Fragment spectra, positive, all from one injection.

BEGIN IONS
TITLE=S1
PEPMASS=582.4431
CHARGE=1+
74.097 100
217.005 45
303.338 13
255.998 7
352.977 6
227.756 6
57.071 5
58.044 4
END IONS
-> Fragments with one fitting formula: 74.097 C4H12N+, 57.071 C4H9+. tR 762 s.

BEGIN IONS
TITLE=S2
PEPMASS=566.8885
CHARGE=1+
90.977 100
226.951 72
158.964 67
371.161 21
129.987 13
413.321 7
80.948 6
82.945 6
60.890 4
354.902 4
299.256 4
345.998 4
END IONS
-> Reads as inorganic or metal-containing ion. tR 768 s.

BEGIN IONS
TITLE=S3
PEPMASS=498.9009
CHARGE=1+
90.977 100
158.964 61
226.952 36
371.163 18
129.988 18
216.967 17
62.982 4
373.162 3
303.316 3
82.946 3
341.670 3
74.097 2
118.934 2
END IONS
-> Likely salt cluster ion: C7H3O10F6Na6+. tR 769 s.

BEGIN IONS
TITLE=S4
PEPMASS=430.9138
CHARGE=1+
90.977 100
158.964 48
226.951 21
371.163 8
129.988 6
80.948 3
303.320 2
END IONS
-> Likely salt cluster ion: C6H6O12Na7+. tR 760 s.

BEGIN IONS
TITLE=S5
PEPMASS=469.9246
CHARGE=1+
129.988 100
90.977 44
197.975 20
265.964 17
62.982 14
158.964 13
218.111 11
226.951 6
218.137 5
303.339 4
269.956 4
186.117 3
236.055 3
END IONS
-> Reads as inorganic or metal-containing ion. tR 764 s.

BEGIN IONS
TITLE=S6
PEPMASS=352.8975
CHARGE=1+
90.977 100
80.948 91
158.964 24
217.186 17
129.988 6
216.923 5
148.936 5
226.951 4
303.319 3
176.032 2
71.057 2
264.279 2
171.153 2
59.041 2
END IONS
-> Reads as inorganic or metal-containing ion. tR 770 s.

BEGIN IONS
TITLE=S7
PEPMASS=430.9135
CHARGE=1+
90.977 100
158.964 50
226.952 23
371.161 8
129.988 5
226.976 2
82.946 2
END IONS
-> Likely salt cluster ion: C6H6O12Na7+. tR 765 s.

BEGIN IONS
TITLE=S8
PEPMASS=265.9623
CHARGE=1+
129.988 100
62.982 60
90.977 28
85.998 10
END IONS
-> Reads as inorganic or metal-containing ion. tR 767 s.

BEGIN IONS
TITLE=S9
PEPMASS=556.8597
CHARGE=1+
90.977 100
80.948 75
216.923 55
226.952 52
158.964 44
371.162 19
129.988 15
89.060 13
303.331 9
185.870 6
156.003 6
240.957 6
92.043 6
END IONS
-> Reads as inorganic or metal-containing ion. tR 771 s.

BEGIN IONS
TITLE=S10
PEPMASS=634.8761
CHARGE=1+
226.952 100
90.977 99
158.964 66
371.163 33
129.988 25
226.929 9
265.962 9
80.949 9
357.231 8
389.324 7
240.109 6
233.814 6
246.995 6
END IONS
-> Reads as inorganic or metal-containing ion. tR 771 s.

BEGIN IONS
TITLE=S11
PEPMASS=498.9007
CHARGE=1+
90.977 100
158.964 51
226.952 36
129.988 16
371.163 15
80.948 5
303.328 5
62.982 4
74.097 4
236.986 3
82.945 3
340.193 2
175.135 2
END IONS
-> Likely salt cluster ion: C7H3O10F6Na6+. tR 763 s.

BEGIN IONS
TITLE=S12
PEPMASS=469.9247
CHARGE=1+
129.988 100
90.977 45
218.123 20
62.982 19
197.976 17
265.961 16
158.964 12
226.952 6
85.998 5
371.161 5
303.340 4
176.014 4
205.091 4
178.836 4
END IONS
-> Reads as inorganic or metal-containing ion. tR 769 s.

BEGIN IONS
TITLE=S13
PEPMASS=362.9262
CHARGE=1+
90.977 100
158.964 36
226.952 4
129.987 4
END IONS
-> Likely salt cluster ion: C5H5O10Na6+. tR 768 s.

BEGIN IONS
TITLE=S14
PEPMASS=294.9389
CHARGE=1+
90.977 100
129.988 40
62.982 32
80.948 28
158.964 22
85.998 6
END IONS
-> Reads as inorganic or metal-containing ion. tR 759 s.

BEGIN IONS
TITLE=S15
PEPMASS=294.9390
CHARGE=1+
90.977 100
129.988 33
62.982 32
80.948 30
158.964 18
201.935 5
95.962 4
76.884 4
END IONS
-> Reads as inorganic or metal-containing ion. tR 766 s.

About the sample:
Source given for the study: environmental samples
Mass spectrometer: Q Exactive HF
Preparation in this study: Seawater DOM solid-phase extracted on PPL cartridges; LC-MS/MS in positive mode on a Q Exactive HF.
Sample: method: LC-MS/MS positive mode, Q Exactive HF; material: seawater dissolved organic matter; setting: incubation experiment E3; extract: PPL solid-phase extraction
Study: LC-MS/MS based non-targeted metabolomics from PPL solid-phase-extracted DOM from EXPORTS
